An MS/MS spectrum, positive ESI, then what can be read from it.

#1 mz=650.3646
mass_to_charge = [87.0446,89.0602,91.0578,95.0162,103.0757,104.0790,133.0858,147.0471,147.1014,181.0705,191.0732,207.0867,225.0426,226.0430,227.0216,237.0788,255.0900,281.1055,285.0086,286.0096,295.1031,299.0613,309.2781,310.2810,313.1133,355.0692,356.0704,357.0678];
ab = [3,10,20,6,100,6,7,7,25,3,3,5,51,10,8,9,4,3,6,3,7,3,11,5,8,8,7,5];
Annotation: Fragments with one fitting formula: 103.0757 C5H11O2+, 89.0602 C4H9O2+. Retention 8.8 min.

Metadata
Sample origin: Homo sapiens
MS platform: Q Exactive
Preparation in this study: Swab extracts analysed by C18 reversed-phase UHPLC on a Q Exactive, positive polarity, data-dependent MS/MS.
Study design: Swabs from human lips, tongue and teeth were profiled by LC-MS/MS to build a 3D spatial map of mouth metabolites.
Method: C18 RP-UHPLC, Q Exactive, positive mode
Material: mouth swab
Study: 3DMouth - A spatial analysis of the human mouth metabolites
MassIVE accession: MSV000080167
